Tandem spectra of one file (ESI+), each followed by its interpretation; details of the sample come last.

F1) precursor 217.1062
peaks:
  - [217.1066, 70, "precursor"]
  - [201.1633, 35]
  - [199.1475, 49]
  - [175.1476, 16]
  - [174.0836, 18]
  - [173.1319, 17]
  - [173.0803, 100, "C8H13O4+ (C2H4O lost)"]
  - [161.1319, 33]
  - [161.0956, 14]
  - [159.1164, 36]
  - [157.1008, 18]
  - [155.0698, 87, "C8H11O3+ (C2H6O2 lost)"]
  - [145.1008, 26]
  - [143.0852, 18]
  - [141.0000, 95]
  - [129.0542, 33, "C6H9O3+ (C4H8O2 lost)"]
  - [119.0851, 25, "C9H11+ (CH6O5 lost)"]
  - [111.0437, 58, "C6H7O2+"]
  - [107.0851, 15, "C8H11+"]
  - [105.0695, 24, "C8H9+"]
  - [105.0444, 24]
  - [101.0594, 22, "C5H9O2+"]
  - [95.0852, 17, "C7H11+"]
  - [95.0488, 39, "C6H7O+"]
  - [89.0594, 25, "C4H9O2+"]
  - [73.0645, 17, "C4H9O+"]
  - [71.0489, 22, "C4H7O+"]
  - [69.0697, 15, "C5H9+"]
Call: Ion formula probably C10H17O5+. (p = 0.54). tR 34.9 min.
Chance of each structure for C10H16O5 [M+H]+: 0.11 Lactone G (AA-DEG), O=C1CCCCC(=O)OCCOCCO1 | 0.89 not listed

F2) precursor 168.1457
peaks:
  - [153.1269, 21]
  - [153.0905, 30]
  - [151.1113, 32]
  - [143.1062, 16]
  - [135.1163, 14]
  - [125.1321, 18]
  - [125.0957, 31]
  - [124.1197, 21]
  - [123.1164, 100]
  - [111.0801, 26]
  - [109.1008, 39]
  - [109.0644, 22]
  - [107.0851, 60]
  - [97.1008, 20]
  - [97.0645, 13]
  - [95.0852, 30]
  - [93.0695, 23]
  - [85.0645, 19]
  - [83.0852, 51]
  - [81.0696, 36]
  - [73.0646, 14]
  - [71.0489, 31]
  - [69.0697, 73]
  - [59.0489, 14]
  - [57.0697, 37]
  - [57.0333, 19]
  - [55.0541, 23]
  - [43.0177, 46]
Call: Ion formula probably C11H19O+. What was isolated is the M+1 isotope of that ion. (p = 0.86). tR 34.4 min.

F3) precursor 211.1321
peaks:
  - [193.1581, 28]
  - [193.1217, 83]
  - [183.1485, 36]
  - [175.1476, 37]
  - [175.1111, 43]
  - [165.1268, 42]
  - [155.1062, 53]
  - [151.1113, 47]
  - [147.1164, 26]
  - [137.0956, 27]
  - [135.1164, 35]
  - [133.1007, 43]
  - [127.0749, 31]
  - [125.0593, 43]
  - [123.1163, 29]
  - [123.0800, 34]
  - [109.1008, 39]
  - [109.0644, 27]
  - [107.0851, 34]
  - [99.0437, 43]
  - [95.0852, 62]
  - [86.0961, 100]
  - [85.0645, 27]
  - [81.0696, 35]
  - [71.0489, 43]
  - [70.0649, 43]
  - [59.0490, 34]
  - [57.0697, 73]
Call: Precursor loses H2O to 193.1217, 2 H2O to 175.1111, CH2O2 to 165.1268, C2H4O2 to 151.1113. By mass alone: 165.1268 C11H17O+, 155.1062 C9H15O2+, 151.1113 C10H15O+, 147.1164 C11H15+, 137.0956 C9H13O+, 135.1164 C10H15+, 133.1007 C10H13+, 127.0749 C7H11O2+, 125.0593 C7H9O2+, 123.1163 C9H15+, 123.0800 C8H11O+, 109.1008 C8H13+, 109.0644 C7H9O+, 107.0851 C8H11+, 99.0437 C5H7O2+, 95.0852 C7H11+, 86.0961 C5H12N+, 85.0645 C5H9O+, 81.0696 C6H9+, 71.0489 C4H7O+, 59.0490 C3H7O+, 57.0697 C4H9+. Commonly read as 86.0961 (leucine or isoleucine immonium), though other structures fit. tR 34.6 min.

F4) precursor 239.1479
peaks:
  - [221.1529, 13]
  - [220.1771, 7]
  - [203.1786, 6]
  - [203.1423, 8]
  - [195.1220, 37, "C8H19O5+ (C2H4O lost)"]
  - [193.1578, 6]
  - [179.1059, 6]
  - [161.1319, 6]
  - [151.1112, 6]
  - [137.0957, 6, "C9H13O+"]
  - [133.1003, 6]
  - [133.0854, 44, "C6H13O3+"]
  - [125.0956, 6, "C8H13O+"]
  - [123.1163, 7, "C9H15+"]
  - [123.0799, 7, "C8H11O+"]
  - [121.1007, 7, "C9H13+"]
  - [119.0850, 7, "C9H11+"]
  - [109.1007, 11, "C8H13+"]
  - [107.0850, 8, "C8H11+"]
  - [95.0851, 11, "C7H11+"]
  - [89.0593, 100, "C4H9O2+"]
  - [87.0437, 13, "C4H7O2+"]
  - [83.0852, 6, "C6H11+"]
  - [81.0695, 8, "C6H9+"]
  - [73.0281, 49, "C3H5O2+"]
  - [69.0696, 6, "C5H9+"]
  - [59.0489, 18, "C3H7O+"]
  - [57.0696, 15, "C4H9+"]
Call: Tentatively pentaethylene glycol, OCCOCCOCCOCCOCCO or a related isomer (C10H22O6, [M+H]+). Class: Organooxygen compounds. (p = 0.55). tR 34.7 min.
Chance of each structure for C10H22O6 [M+H]+: 0.42 pentaethylene glycol, OCCOCCOCCOCCOCCO | 0.58 not listed

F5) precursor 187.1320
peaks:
  - [175.1476, 14]
  - [167.0549, 6]
  - [149.0444, 2]
  - [147.1162, 3]
  - [144.0650, 84]
  - [133.1007, 3]
  - [132.0439, 3]
  - [119.0851, 3]
  - [116.0701, 2]
  - [87.0437, 2]
  - [73.0645, 14, "C4H9O+"]
  - [73.0281, 100, "C3H5O2+"]
  - [62.0598, 2]
  - [59.0490, 3]
  - [57.0696, 2]
  - [57.0333, 3]
  - [45.0333, 2]
Call: Ion formula probably C10H19O3+. (p = 0.72). tR 34.5 min.

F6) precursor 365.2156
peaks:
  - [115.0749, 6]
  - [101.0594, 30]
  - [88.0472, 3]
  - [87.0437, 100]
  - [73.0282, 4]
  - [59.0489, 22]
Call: Candidate ion formulas, none certain: C17H33O8+, score 0.89. If right, neutral C17H32O8, [M+H]+. If C17H33O8+: main product ions: 115.0749 C6H11O2+, 101.0594 C5H9O2+, 87.0437 C4H7O2+, 59.0489 C3H7O+. tR 34.4 min.

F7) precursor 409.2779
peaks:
  - [385.3180, 2]
  - [199.8038, 3]
  - [188.8873, 2]
  - [164.0765, 2]
  - [115.0749, 3]
  - [102.0628, 3]
  - [101.0593, 100, "C5H9O2+"]
  - [87.0437, 10, "C4H7O2+"]
  - [73.0282, 3]
  - [59.0490, 11, "C3H7O+"]
Call: Ion C20H41O8+, likely [M+H]+ of C20H40O8; structure open. (p = 0.77). tR 34.8 min.

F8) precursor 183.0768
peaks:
  - [183.0791, 18, "precursor"]
  - [165.1631, 8]
  - [165.1268, 9]
  - [165.0904, 19]
  - [155.0462, 35, "C4H12O4P+ (C2H4 lost)"]
  - [147.1163, 5]
  - [137.1321, 10]
  - [137.0956, 11]
  - [127.1112, 14]
  - [127.0150, 83, "C2H8O4P+ (C4H8 lost)"]
  - [125.0592, 7]
  - [123.1163, 19]
  - [123.0800, 19]
  - [121.1007, 5]
  - [113.0957, 6]
  - [109.1007, 18]
  - [105.0331, 31]
  - [99.0436, 7]
  - [98.9837, 100, "H4O4P+ (C6H12 lost)"]
  - [95.0851, 20]
  - [85.0645, 7, "C5H9O+ (CH7O3P lost)"]
  - [81.0696, 10, "C6H9+"]
  - [71.0489, 26, "C4H7O+"]
  - [69.0697, 10, "C5H9+"]
  - [57.0697, 13, "C4H9+"]
  - [57.0333, 10, "C3H5O+"]
  - [43.0541, 6, "C3H7+"]
  - [43.0177, 12, "C2H3O+"]
Call: Ion formula probably C6H16O4P+. (p = 0.88). tR 34.4 min.

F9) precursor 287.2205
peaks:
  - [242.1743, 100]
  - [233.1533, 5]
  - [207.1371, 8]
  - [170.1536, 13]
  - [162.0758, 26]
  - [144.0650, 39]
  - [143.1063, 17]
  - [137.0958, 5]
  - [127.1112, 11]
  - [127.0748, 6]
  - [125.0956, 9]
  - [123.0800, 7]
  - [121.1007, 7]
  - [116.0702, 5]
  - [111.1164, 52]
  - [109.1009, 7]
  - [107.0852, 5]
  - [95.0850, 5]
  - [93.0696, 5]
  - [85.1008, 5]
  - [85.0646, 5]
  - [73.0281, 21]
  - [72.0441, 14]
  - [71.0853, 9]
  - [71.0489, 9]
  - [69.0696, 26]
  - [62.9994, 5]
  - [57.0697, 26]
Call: Ion formula probably C16H31O4+. The call may need more than this one scan. Much of the strong signal is not assigned to this ion. tR 35.0 min.

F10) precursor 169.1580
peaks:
  - [169.1581, 8, "precursor"]
  - [151.1476, 6, "C11H19+ (H2O lost)"]
  - [151.1113, 32]
  - [151.0750, 12]
  - [141.0905, 5]
  - [133.1008, 9]
  - [127.0749, 8]
  - [125.0594, 6]
  - [124.1198, 8]
  - [123.1164, 100, "C9H15+ (C2H6O lost)"]
  - [123.0801, 13]
  - [113.0592, 5]
  - [111.0799, 7, "C7H11O+ (C4H10 lost)"]
  - [109.1008, 28, "C8H13+ (C3H8O lost)"]
  - [109.0644, 22]
  - [107.0852, 44, "C8H11+ (C3H10O lost)"]
  - [99.0801, 5, "C6H11O+ (C5H10 lost)"]
  - [99.0438, 5]
  - [95.0852, 20, "C7H11+ (C4H10O lost)"]
  - [93.0695, 14]
  - [85.0645, 7, "C5H9O+ (C6H12 lost)"]
  - [83.0852, 6, "C6H11+ (C5H10O lost)"]
  - [81.0696, 24, "C6H9+ (C5H12O lost)"]
  - [71.0489, 13, "C4H7O+ (C7H14 lost)"]
  - [69.0697, 10, "C5H9+"]
  - [57.0697, 8, "C4H9+"]
  - [57.0333, 9, "C3H5O+"]
  - [43.0177, 24, "C2H3O+"]
Call: Ion C11H21O+, likely [M+H]+ of C11H20O; structure open. (p = 0.88). tR 34.5 min.

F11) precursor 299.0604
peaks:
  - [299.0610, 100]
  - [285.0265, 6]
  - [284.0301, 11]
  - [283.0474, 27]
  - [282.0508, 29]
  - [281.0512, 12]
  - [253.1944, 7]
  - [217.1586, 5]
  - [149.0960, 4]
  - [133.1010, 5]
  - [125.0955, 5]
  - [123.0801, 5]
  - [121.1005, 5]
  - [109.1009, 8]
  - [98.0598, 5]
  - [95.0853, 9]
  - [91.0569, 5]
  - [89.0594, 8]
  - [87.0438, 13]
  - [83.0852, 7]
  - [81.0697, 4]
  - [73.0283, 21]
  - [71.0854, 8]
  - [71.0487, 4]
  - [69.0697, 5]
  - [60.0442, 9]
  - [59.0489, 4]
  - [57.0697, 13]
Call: By mass alone: 98.0598 C5H8NO+, 95.0853 C7H11+, 89.0594 C4H9O2+, 87.0438 C4H7O2+, 83.0852 C6H11+, 81.0697 C6H9+, 73.0283 C3H5O2+, 71.0854 C5H11+, 71.0487 C4H7O+, 69.0697 C5H9+, 60.0442 C2H6NO+, 59.0489 C3H7O+, 57.0697 C4H9+. Commonly read as 89.0594 (polyethylene glycol unit), though other structures fit. tR 34.4 min.

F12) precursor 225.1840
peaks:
  - [225.1841, 8, "precursor"]
  - [207.1374, 38]
  - [207.1013, 11]
  - [207.0314, 8]
  - [189.1270, 9]
  - [169.0854, 8]
  - [165.0903, 9]
  - [155.0698, 22]
  - [151.0748, 7]
  - [149.0954, 8]
  - [137.0957, 13, "C9H13O+ (C5H12O lost)"]
  - [131.1062, 20, "C7H15O2+ (C7H10 lost)"]
  - [127.0750, 12, "C7H11O2+ (C7H14 lost)"]
  - [123.1162, 9, "C9H15+"]
  - [123.0800, 10, "C8H11O+"]
  - [109.1008, 8, "C8H13+"]
  - [109.0643, 12, "C7H9O+"]
  - [99.0800, 9, "C6H11O+"]
  - [99.0437, 12, "C5H7O2+"]
  - [95.0852, 12, "C7H11+"]
  - [81.0696, 10, "C6H9+"]
  - [73.0645, 100, "C4H9O+"]
  - [73.0281, 17, "C3H5O2+"]
  - [71.0853, 10, "C5H11+"]
  - [71.0489, 13, "C4H7O+"]
  - [69.0696, 9, "C5H9+"]
  - [59.0489, 26, "C3H7O+"]
  - [57.0697, 34, "C4H9+"]
Call: Ion C14H25O2+, likely [M+H]+ of C14H24O2; structure open. (p = 0.78). tR 34.9 min.

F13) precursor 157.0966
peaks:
  - [141.1271, 7]
  - [141.0905, 35]
  - [131.0850, 15]
  - [127.0385, 10]
  - [123.0800, 10]
  - [117.0695, 14]
  - [114.0545, 33, "C5H8NO2+ (C2H5N lost)"]
  - [113.0957, 17]
  - [102.0910, 37, "C5H12NO+ (C2HNO lost)"]
  - [99.0801, 15, "C6H11O+ (CH2N2O lost)"]
  - [99.0437, 11, "C5H7O2+ (C2H6N2 lost)"]
  - [98.1041, 7]
  - [97.0644, 13, "C6H9O+ (CH4N2O lost)"]
  - [95.0852, 22]
  - [87.0437, 17, "C4H7O2+ (C3H6N2 lost)"]
  - [86.0597, 8, "C4H8NO+ (C3H5NO lost)"]
  - [83.0489, 8, "C5H7O+ (C2H6N2O lost)"]
  - [81.0696, 12, "C6H9+ (CH4N2O2 lost)"]
  - [73.0282, 24, "C3H5O2+ (C4H8N2 lost)"]
  - [72.0442, 7, "C3H6NO+ (C4H7NO lost)"]
  - [71.0489, 11, "C4H7O+ (C3H6N2O lost)"]
  - [69.0696, 9, "C5H9+ (C2H4N2O2 lost)"]
  - [59.0489, 9, "C3H7O+ (C4H6N2O lost)"]
  - [57.0697, 26, "C4H9+"]
  - [57.0333, 22, "C3H5O+"]
  - [55.0541, 9, "C4H7+"]
  - [46.0286, 14, "CH4NO+"]
  - [43.0177, 100, "C2H3O+"]
Call: Ion C7H13N2O2+, likely [M+H]+ of C7H12N2O2; structure open. (p = 0.80). tR 34.8 min.

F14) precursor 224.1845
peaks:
  - [207.1374, 36]
  - [207.1010, 7]
  - [189.1269, 7]
  - [179.1062, 7]
  - [165.0905, 8]
  - [155.0698, 24]
  - [151.0749, 8]
  - [149.0958, 7]
  - [137.0956, 13]
  - [131.1062, 16, "C7H15O2+ (C3H11NO2 lost)"]
  - [127.0749, 10]
  - [123.1165, 7, "C9H15+"]
  - [123.0801, 11, "C8H11O+"]
  - [109.1008, 9, "C8H13+"]
  - [109.0644, 10, "C7H9O+"]
  - [107.0851, 8, "C8H11+"]
  - [99.0800, 8, "C6H11O+"]
  - [99.0437, 13, "C5H7O2+"]
  - [95.0852, 12, "C7H11+"]
  - [81.0696, 8, "C6H9+"]
  - [74.0679, 7]
  - [73.0645, 100, "C4H9O+"]
  - [73.0281, 13, "C3H5O2+"]
  - [71.0853, 7, "C5H11+"]
  - [71.0489, 12, "C4H7O+"]
  - [69.0696, 8, "C5H9+"]
  - [59.0489, 23, "C3H7O+"]
  - [57.0697, 29, "C4H9+"]
Call: Ion formula probably C10H26NO4+. (p = 0.54). tR 34.9 min.

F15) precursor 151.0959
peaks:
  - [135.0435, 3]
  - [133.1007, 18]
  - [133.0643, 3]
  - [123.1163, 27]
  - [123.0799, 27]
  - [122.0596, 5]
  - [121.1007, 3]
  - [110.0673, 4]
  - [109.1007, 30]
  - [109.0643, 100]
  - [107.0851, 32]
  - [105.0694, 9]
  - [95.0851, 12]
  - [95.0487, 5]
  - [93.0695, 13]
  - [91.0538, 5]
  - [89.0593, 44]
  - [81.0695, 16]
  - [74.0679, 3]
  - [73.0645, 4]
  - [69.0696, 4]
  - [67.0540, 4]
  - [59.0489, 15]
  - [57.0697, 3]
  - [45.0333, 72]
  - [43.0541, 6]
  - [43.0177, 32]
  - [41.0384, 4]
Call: Ion C6H15O4+, likely [M+H]+ of C6H14O4; structure open. tR 34.8 min.

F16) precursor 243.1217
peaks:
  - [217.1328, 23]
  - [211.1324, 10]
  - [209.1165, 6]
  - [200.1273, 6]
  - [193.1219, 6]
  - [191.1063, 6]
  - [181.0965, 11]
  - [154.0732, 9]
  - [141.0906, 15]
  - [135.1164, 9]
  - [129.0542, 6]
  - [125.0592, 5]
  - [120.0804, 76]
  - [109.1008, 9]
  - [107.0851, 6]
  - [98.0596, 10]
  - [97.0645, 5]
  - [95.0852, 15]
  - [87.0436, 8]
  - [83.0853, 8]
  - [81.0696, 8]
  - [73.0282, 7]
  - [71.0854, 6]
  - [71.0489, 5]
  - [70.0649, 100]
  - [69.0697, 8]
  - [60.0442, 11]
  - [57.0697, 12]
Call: By mass alone: 141.0906 C8H13O2+, 135.1164 C10H15+, 129.0542 C6H9O3+, 125.0592 C7H9O2+, 120.0804 C8H10N+, 109.1008 C8H13+, 107.0851 C8H11+, 98.0596 C5H8NO+, 97.0645 C6H9O+, 95.0852 C7H11+, 87.0436 C4H7O2+, 83.0853 C6H11+, 81.0696 C6H9+, 73.0282 C3H5O2+, 71.0854 C5H11+, 71.0489 C4H7O+, 70.0649 C4H8N+, 69.0697 C5H9+, 60.0442 C2H6NO+, 57.0697 C4H9+. Commonly read as 120.0804 (phenylalanine immonium), 70.0649 (proline immonium), though other structures fit. tR 34.6 min.

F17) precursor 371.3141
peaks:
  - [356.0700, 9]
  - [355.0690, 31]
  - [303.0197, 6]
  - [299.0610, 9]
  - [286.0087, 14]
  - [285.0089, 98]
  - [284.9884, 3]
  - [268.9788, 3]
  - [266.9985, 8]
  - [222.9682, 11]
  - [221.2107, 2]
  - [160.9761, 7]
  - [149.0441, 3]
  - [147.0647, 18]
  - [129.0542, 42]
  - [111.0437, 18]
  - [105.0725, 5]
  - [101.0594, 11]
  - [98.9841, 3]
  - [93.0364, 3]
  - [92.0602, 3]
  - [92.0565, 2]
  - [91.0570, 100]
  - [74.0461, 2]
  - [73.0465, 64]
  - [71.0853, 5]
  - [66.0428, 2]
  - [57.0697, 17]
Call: Ion formula C22H43O4+; adduct and structure open. Much of the strong signal is not assigned to this ion. tR 34.9 min.

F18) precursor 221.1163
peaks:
  - [221.1166, 31, "precursor"]
  - [203.1787, 36]
  - [203.1425, 26]
  - [193.1581, 100]
  - [175.1476, 59]
  - [165.0905, 60, "C10H13O2+ (C3H4O lost)"]
  - [163.1113, 16, "C11H15O+ (C2H2O2 lost)"]
  - [161.1319, 15]
  - [161.0956, 21, "C11H13O+ (C2H4O2 lost)"]
  - [153.0905, 47, "C9H13O2+ (C4H4O lost)"]
  - [151.1114, 16, "C10H15O+ (C3H2O2 lost)"]
  - [147.1164, 14, "C11H15+ (C2H2O3 lost)"]
  - [137.0957, 51, "C9H13O+ (C4H4O2 lost)"]
  - [135.1164, 22, "C10H15+ (C3H2O3 lost)"]
  - [135.0800, 17, "C9H11O+ (C4H6O2 lost)"]
  - [133.1007, 27, "C10H13+ (C3H4O3 lost)"]
  - [121.1009, 19, "C9H13+"]
  - [121.0643, 39, "C8H9O+"]
  - [119.0852, 18, "C9H11+"]
  - [111.0800, 83, "C7H11O+"]
  - [109.1008, 35, "C8H13+"]
  - [107.0851, 30, "C8H11+"]
  - [95.0851, 16, "C7H11+"]
  - [87.0437, 38, "C4H7O2+"]
  - [83.0852, 23, "C6H11+"]
  - [69.0696, 20, "C5H9+"]
  - [59.0490, 29, "C3H7O+"]
  - [57.0697, 93, "C4H9+"]
Call: Ion C13H17O3+, likely [M+H]+ of C13H16O3; structure open. (p = 0.85). tR 34.4 min.

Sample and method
Species: Archangium primigenium
Mass spectrometer: Orbitrap Fusion
Sample: method: Orbitrap Fusion
Study: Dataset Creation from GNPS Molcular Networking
Tags: Archangium
